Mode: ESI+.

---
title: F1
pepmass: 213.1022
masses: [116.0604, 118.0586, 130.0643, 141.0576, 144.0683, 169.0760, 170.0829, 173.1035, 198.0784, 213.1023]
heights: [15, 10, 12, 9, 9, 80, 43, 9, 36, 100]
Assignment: Tentatively Harmine, COc1ccc2c(c1)[nH]c1c(C)nccc12 (C13H12N2O, [M+H]+). This scan alone may not settle the call. Estimated probability 0.63. Retention 884 s.
Possible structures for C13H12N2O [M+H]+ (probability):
  63% Harmine, COc1ccc2c(c1)[nH]c1c(C)nccc12
  11% 4-Methoxy-1-methyl-9h-pyrido[3,4-b]indole, COc1cnc(C)c2[nH]c3ccccc3c12
  7% 6-Methoxyharman, COc1ccc2[nH]c3c(C)nccc3c2c1
  19% not listed
Annotated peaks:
  213.1023: precursor
  198.0784: C12H10N2O+•
  169.0760: C11H9N2+ (loss of C2H4O)
  144.0683: C9H8N2+•
  141.0576: C10H7N+•

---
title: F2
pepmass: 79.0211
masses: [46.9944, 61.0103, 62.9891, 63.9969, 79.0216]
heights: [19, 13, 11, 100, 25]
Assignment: Likely Dimethyl sulfoxide, C[S+](C)[O-] (C2H6OS, [M+H]+). This scan alone may not settle the call. Estimated probability 0.84. Retention 895 s.
Possible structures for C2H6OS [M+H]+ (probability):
  84% Dimethyl sulfoxide, C[S+](C)[O-]
  16% not listed
Annotated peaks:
  79.0216: precursor
  62.9891: CH3OS+ (loss of CH4)
  61.0103: C2H5S+ (loss of H2O)
  46.9944: CH3S+ (loss of CH4O)

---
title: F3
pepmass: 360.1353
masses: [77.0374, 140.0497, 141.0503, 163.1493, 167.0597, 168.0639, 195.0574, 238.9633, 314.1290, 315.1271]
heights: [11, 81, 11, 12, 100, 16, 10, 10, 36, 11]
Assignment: C21H18N3O3+; most likely C21H17N3O3 as [M+H]+. No structure assigned. This scan alone may not settle the call. Estimated probability 0.74. Retention 860 s.
Annotated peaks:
  314.1290: C20H16N3O+ (loss of CH2O2)
  167.0597: C11H7N2+
  140.0497: C10H6N+

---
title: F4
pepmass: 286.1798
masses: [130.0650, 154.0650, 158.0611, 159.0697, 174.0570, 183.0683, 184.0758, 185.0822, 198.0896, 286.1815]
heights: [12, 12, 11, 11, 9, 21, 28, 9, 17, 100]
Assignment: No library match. No confident formula. Fragments with one fitting formula: 130.0650 C9H8N+. Often a marker: 130.0650 (indole methylene); isomers are possible. Retention 867 s.

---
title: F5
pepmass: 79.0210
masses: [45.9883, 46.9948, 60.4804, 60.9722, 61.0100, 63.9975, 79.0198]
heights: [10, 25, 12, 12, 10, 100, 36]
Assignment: Likely Dimethyl sulfoxide, C[S+](C)[O-] (C2H6OS, [M+H]+). Estimated probability 0.76. Retention 896 s.
Possible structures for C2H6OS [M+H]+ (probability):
  76% Dimethyl sulfoxide, C[S+](C)[O-]
  24% not listed
Annotated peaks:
  61.0100: C2H5S+ (loss of H2O)
  46.9948: CH3S+ (loss of CH4O)

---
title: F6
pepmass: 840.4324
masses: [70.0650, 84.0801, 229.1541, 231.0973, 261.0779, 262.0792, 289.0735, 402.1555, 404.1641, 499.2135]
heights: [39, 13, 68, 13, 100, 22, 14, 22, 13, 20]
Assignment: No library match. No confident formula. Fragments with one fitting formula: 84.0801 C5H10N+, 70.0650 C4H8N+. Often a marker: 70.0650 (proline immonium); isomers are possible. Retention 878 s.

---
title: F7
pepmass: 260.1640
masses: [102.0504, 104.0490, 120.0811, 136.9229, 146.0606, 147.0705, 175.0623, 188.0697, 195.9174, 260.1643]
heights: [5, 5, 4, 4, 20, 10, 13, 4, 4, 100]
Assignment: Likely 2-heptyl-3-hydroxy-4(1H)-Quinolone, CCCCCCCc1nc2ccccc2c(O)c1O or a close isomer (C16H21NO2, [M+H]+). Retention 884 s.

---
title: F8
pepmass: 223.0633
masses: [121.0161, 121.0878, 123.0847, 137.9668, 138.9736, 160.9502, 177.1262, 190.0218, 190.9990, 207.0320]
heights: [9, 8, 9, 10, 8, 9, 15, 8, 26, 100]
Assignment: Ion formula probably C9H19S3+. This scan alone may not settle the call. Retention 891 s.

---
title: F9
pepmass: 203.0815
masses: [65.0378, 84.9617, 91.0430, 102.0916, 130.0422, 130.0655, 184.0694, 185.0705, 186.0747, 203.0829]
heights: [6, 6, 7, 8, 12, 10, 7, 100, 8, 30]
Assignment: Tentatively Vasicinone, O=c1c2ccccc2nc2n1CCC2O (C11H10N2O2, [M+H]+). Estimated probability 0.61. Retention 866 s.
Possible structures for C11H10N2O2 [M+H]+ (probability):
  61% Vasicinone, O=c1c2ccccc2nc2n1CCC2O
  39% not listed
Annotated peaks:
  203.0829: precursor
  185.0705: C11H9N2O+ (loss of H2O)
  130.0655: C9H8N+ (loss of C2H3NO2)
  130.0422: C9H6O+•
  65.0378: C5H5+

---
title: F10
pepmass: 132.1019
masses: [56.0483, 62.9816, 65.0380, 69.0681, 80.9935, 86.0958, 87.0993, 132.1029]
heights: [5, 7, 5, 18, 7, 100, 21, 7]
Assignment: Likely Isoleucine, CCC(C)C(N)C(=O)O or a close isomer (C6H13NO2, [M+H]+). Likely class: Carboxylic acids and derivatives. This scan alone may not settle the call. Estimated probability 0.78. Retention 861 s.
Possible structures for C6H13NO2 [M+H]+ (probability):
  78% Isoleucine, CCC(C)C(N)C(=O)O
  22% not listed
Annotated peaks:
  132.1029: precursor
  86.0958: C5H12N+ (loss of CH2O2)
  65.0380: C5H5+ (loss of CH9NO2)

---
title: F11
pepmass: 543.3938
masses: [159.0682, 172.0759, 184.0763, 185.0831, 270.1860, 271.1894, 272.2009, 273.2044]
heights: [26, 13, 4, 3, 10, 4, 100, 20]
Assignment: Ion formula probably C36H51N2O2+. Estimated probability 0.89. Retention 898 s.
Annotated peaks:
  272.2009: C18H26NO+
  270.1860: C18H24NO+
  172.0759: C11H10NO+
  159.0682: C10H9NO+•

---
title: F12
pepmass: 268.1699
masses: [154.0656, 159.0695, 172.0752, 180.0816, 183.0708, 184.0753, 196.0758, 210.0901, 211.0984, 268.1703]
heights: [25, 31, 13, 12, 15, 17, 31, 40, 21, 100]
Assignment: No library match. No confident formula. Retention 867 s.

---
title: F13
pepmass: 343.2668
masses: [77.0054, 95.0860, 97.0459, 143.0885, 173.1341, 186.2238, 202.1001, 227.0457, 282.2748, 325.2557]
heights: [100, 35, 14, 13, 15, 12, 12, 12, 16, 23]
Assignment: Ion formula probably C20H39O2S+. Estimated probability 0.58. Retention 881 s.
Annotated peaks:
  325.2557: C20H37OS+ (loss of H2O)
  143.0885: C8H15S+
  95.0860: C7H11+
  77.0054: C2H5OS+

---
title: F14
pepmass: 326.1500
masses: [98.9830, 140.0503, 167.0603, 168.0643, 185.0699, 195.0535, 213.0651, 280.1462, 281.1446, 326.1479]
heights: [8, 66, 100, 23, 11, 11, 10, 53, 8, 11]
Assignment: C18H20N3O3+; most likely C18H19N3O3 as [M+H]+. No structure assigned. This scan alone may not settle the call. Estimated probability 0.93. Retention 867 s.
Annotated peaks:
  326.1479: precursor
  213.0651: C12H9N2O2+
  167.0603: C11H7N2+
  140.0503: C10H6N+

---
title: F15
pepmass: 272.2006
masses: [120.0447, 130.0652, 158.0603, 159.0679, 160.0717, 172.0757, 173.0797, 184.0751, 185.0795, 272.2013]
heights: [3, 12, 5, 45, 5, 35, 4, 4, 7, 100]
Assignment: Likely 2-Nonylquinolin-4(1h)-One, CCCCCCCCCc1cc(=O)c2ccccc2[nH]1 (C18H25NO, [M+H]+). Likely class: Quinolines and derivatives. Estimated probability 0.75. Retention 896 s.
Possible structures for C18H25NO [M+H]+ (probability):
  75% 2-Nonylquinolin-4(1h)-One, CCCCCCCCCc1cc(=O)c2ccccc2[nH]1
  25% not listed
Annotated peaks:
  272.2013: precursor
  172.0757: C11H10NO+
  159.0679: C10H9NO+•
  158.0603: C10H8NO+
  130.0652: C9H8N+
  120.0447: C7H6NO+

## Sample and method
Organism or sample type: Pseudomonas aeruginosa
Acquired on: timsTOF Pro
Sample metadata: material: bacterial cell pellet; strain: isolate ESP058; extract: methanol; method: reversed-phase C18 LC-MS, ESI positive, timsTOF Pro; medium: LB medium; time: grown to OD600 about 2
Study: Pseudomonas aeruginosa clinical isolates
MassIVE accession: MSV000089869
